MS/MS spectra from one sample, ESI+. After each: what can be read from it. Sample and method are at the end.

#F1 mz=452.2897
**> 25 %** 452.2867 [precursor]
**≤ 25 %** 86.0961 [C5H12N+]; 101.1072; 102.0912 [C5H12NO+]; 119.1177 [C5H15N2O+]; 126.1024 [C6H12N3+]; 127.0865 [C6H11N2O+]; 144.1129 [C6H14N3O+]; 145.1155; 155.0809; 161.1394 [C6H17N4O+]; 240.1709; 257.1960 [C12H25N4O2+]; 264.1590 [C15H22NO3+]; 265.1628; 274.2231; 292.1544 [C16H22NO4+]; 392.2544; 393.2390; 410.2649 [C21H36N3O5+ (loss of CH2N2)]; 417.2496; 418.2348; 419.2355; 435.2617 [C22H35N4O5+ (loss of NH3)]
Assignment: [M+H]+ of C22H37N5O5; a weak lead is Nostosin B, CCC(C)C(NC(=O)C(O)CCc1ccc(O)cc1)C(=O)NC(CO)CCCN=C(N)N or something close to it. Class: Phenols. (p = 0.51). Observed at 501 s.
Ranked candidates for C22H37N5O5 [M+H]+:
Nostosin B, CCC(C)C(NC(=O)C(O)CCc1ccc(O)cc1)C(=O)NC(CO)CCCN=C(N)N 0.38
other 0.62

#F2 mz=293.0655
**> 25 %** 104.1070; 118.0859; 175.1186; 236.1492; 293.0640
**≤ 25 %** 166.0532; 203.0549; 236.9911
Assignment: Small ions: 118.0859 C5H12NO2+. Observed at 139 s.

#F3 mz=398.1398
**> 25 %** 122.0268 [C3H8NO2S+]
**≤ 25 %** 104.9996 [C3H5O2S+]; 123.0288; 124.0221; 130.0494 [C5H8NO3+]; 142.0306 [C6H8NOS+]; 148.0765 [C9H10NO+]; 188.0376 [C7H10NO3S+]; 223.0889 [C11H15N2OS+]; 234.0432 [C8H12NO5S+]; 251.0693; 269.0952 [C12H17N2O3S+]
Assignment: Ion C17H24N3O6S+, likely [M+H]+ of C17H23N3O6S; structure open. Class: Carboxylic acids and derivatives. (p = 0.88). Observed at 723 s.
Ranked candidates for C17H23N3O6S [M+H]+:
NC(CCC(=O)NC(CSC(=O)NCCc1ccccc1)C(=O)O)C(=O)O (in silico) 0.16
other 0.84

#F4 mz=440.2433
**> 25 %** 104.1067 [C5H14NO+]; 184.0730 [C5H15NO4P+]
**≤ 25 %** 105.1100; 124.9988; 185.0758; 257.1737; 258.1096; 422.2297 [C19H37NO7P+ (loss of H2O)]; 440.2403 [precursor]
Assignment: Tentatively the lipid PC 11:0 (C19H38NO8P, [M+H]+). (p = 0.92). Observed at 905 s.

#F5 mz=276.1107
**> 25 %** 138.0548 [C7H8NO2+]; 144.0655 [C6H10NO3+]
**≤ 25 %** 96.0443 [C5H6NO+]; 97.0289; 98.0601 [C5H8NO+]; 109.0287 [C6H5O2+]; 126.0549 [C6H8NO2+]; 127.0394; 139.0580; 145.0690; 168.0650 [C8H10NO3+]; 186.0751 [C8H12NO4+ (loss of C3H6O3)]
Assignment: [M+H-H2O]+ of C11H19NO8, probably N-Acetylmuramic Acid, CC(=O)NC1C(O)OC(CO)C(O)C1OC(C)C(=O)O. Class: Organooxygen compounds. (p = 0.77). Observed at 202 s.
Ranked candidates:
N-Acetylmuramic Acid, CC(=O)NC1C(O)OC(CO)C(O)C1OC(C)C(=O)O as [M+H-H2O]+ 0.77
CC(O)=NC1C2OCC(O2)C(O)C1OC(C)C(=O)O as [M+H]+ 0.13
other 0.10

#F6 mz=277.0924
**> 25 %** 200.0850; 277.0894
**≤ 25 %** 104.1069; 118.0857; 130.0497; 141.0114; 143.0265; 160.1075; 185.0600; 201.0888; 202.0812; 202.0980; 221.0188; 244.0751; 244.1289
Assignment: Small ions: 118.0857 C5H12NO2+, 104.1069 C5H14NO+. Observed at 158 s.

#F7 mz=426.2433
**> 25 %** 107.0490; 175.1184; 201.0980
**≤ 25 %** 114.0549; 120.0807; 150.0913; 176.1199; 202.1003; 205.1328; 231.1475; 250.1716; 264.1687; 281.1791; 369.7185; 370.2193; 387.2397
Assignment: Candidate ion formulas, none certain: C22H37NO5P+ (score 0.52, explains 85%); C21H36N3O4S+ (score 0.08, explains 91%). If right, neutral C22H36NO5P, [M+H]+. Assuming C22H37NO5P+: peaks explained: 150.0913 C9H12NO+, 120.0807 C8H10N+, 114.0549 C5H8NO2+, 107.0490 C7H7O+. Observed at 823 s.

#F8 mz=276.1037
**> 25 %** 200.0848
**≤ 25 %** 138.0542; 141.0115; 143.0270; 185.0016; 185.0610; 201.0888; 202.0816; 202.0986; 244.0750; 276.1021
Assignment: Candidate ion formulas, none certain: C10H18N3O4S+ (score 0.10, explains 81%). Losses from the precursor: CH4O to 244.0750. Observed at 167 s.

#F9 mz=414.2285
**> 25 %** 104.1068 [C5H14NO+]; 184.0732 [C5H15NO4P+]
**≤ 25 %** 105.1096; 124.9995; 185.0758; 231.1592 [C12H23O4+]; 258.1090; 396.2159 [C17H35NO7P+ (loss of H2O)]; 414.2253 [precursor]
Assignment: Tentatively the lipid LPC 9:0;O (C17H36NO8P, [M+H]+). (p = 0.85). Observed at 690 s.

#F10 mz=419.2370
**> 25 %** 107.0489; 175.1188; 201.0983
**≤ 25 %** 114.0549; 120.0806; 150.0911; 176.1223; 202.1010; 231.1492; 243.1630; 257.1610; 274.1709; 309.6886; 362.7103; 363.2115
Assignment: Small ions: 120.0806 C8H10N+, 114.0549 C5H8NO2+. Observed at 777 s.

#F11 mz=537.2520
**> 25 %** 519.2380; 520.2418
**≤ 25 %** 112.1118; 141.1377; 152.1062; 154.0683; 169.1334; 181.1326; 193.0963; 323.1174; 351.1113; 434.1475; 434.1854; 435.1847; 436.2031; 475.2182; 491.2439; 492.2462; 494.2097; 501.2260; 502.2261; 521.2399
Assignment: Candidate ion formulas, none certain: C32H33N4O4+ (score 0.26, explains 92%). Losses from the precursor: H2O to 519.2380. Observed at 817 s.

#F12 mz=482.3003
**> 25 %** 99.0916 [C5H11N2+]; 264.1590 [C15H22NO3+]; 432.2607 [C22H34N5O4+ (loss of CH6O2)]; 450.2716 [C22H36N5O5+ (loss of CH4O)]
**≤ 25 %** 86.0964; 100.0759 [C5H10NO+]; 141.1132 [C6H13N4+]; 142.0975 [C6H12N3O+]; 229.1537; 265.1626; 292.1543 [C16H22NO4+]; 390.2394 [C21H32N3O4+ (loss of C2H8N2O2)]; 391.2423; 433.2639; 434.2650; 451.2741; 452.2779; 482.2978 [precursor]
Assignment: Best ion formula, uncertain: C23H40N5O6+. (p = 0.61). Observed at 525 s.

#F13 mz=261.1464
**> 25 %** 86.0962 [C5H12N+]; 130.0494 [C5H8NO3+]; 132.1016 [C6H14NO2+]; 198.1120 [C10H16NO3+ (loss of CH5NO2)]; 244.1178 [C11H18NO5+ (loss of NH3)]
**≤ 25 %** 84.0441 [C4H6NO+]; 86.0600; 87.0992; 102.0552 [C4H8NO2+]; 114.0542 [C5H8NO2+]; 131.0537; 133.1045; 142.0495 [C6H8NO3+]; 152.1069 [C9H14NO+]; 169.0855 [C9H13O3+ (loss of C2H8N2O2)]; 170.1172 [C9H16NO2+ (loss of C2H5NO3)]; 199.1157; 245.1205; 261.1442 [precursor]
Assignment: [M+H]+ of C11H20N2O5; a weak lead is gamma-Glutamylleucine, CC(C)CC(NC(=O)CCC(N)C(=O)O)C(=O)O or something close to it. Class: Carboxylic acids and derivatives. (p = 0.53). Observed at 423 s.
Ranked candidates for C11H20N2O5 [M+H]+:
gamma-Glutamylleucine, CC(C)CC(NC(=O)CCC(N)C(=O)O)C(=O)O 0.53
gamma-Glu-Ile, CCC(C)C(NC(=O)CCC(N)C(=O)O)C(=O)O 0.14
other 0.33

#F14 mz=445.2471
**> 25 %** 120.0807 [C8H10N+]; 122.0961 [C8H12N+]; 148.0755 [C9H10NO+]; 162.0910 [C10H12NO+]; 164.1066 [C10H14NO+]; 166.0860 [C9H12NO2+]; 190.0861 [C11H12NO2+]
**≤ 25 %** 103.0542; 105.0696 [C8H9+]; 121.0840; 123.0996; 131.0489 [C9H7O+]; 149.0597 [C9H9O2+]; 149.0783; 163.0943; 165.1092; 167.0899; 179.1181; 191.0896; 192.0656; 208.0970 [C11H14NO3+]; 225.1236 [C11H17N2O3+]; 250.1213; 251.1028; 296.1286 [C18H18NO3+]; 313.1546 [C18H21N2O3+]; 314.1565
Assignment: Ion C23H33N4O5+, likely [M+H]+ of C23H32N4O5; structure open. (p = 0.71). Observed at 229 s.
Ranked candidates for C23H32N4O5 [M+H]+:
Radiosumin B, CNC1C=CC(=CC(NC(C)=O)C(=O)NC(C=C2C=CC(NC(C)=O)CC2)C(=O)O)CC1 0.29
other 0.71

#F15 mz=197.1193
**> 25 %** 105.0697 [C8H9+ (loss of C3H8O3)]; 107.0854 [C8H11+ (loss of C3H6O3)]; 133.1009 [C10H13+ (loss of CH2O2 + H2O)]; 135.1167 [C10H15+ (loss of CH2O3)]; 161.0955 [C11H13O+ (loss of 2 H2O)]; 179.1064 [C11H15O2+ (loss of H2O)]
**≤ 25 %** 91.0540 [C7H7+]; 93.0695 [C7H9+]; 95.0487 [C6H7O+]; 106.0730; 108.0885; 109.0641 [C7H9O+ (loss of C4H8O2)]; 109.1006 [C8H13+ (loss of C3H4O3)]; 119.0490; 119.0848 [C9H11+ (loss of C2H6O3)]; 120.0900; 121.0644 [C8H9O+ (loss of C3H8O2)]; 123.0439 [C7H7O2+ (loss of C4H10O)]; 123.1167 [C9H15+ (loss of C2H2O3)]; 131.0848; 134.1039; 135.0807; 136.1203; 137.0590 [C8H9O2+ (loss of C3H8O)]; 137.0957 [C9H13O+ (loss of C2H4O2)]; 143.0837; 146.0720; 151.1112 [C10H15O+ (loss of CH2O2)]; 162.0998; 180.1103; 197.1168 [precursor]
Assignment: [M+H]+ of C11H16O3, probably Loliolide, CC1(C)CC(O)CC2(C)OC(=O)C=C12. Class: Benzofurans. (p = 0.84). Observed at 714 s.
Ranked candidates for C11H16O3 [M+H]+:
Loliolide, CC1(C)CC(O)CC2(C)OC(=O)C=C12 0.84
other 0.16

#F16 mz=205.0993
**> 25 %** 118.0648 [C8H8N+ (loss of C3H5NO2)]; 144.0805 [C10H10N+ (loss of CH3NO2)]; 146.0598 [C9H8NO+ (loss of C2H5NO)]; 188.0699 [C11H10NO2+ (loss of NH3)]
**≤ 25 %** 115.0536; 117.0572; 117.0692; 119.0679; 130.0645; 132.0801 [C9H10N+ (loss of C2H3NO2)]; 142.0650 [C10H8N+ (loss of CH5NO2)]; 143.0721; 145.0838; 147.0631; 159.0911 [C10H11N2+ tryptophan immonium]; 170.0596 [C11H8NO+ (loss of H2O + NH3)]; 189.0741
Assignment: [M+H]+ of C11H12N2O2, probably Tryptophan, NC(Cc1c[nH]c2ccccc12)C(=O)O. Class: Indoles and derivatives. (p = 0.71). Observed at 323 s.
Ranked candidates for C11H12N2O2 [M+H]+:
Tryptophan, NC(Cc1c[nH]c2ccccc12)C(=O)O 0.71
other 0.29

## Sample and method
Source given for the study: freshwater phytoplankton environmental sample
Acquired on: impact
Sample metadata: extract: 75% methanol in water; setting: eutrophic fishpond; method: C18 reversed-phase, ESI positive, Bruker Impact HD QTOF; material: plankton net biomass from pond surface water
Study: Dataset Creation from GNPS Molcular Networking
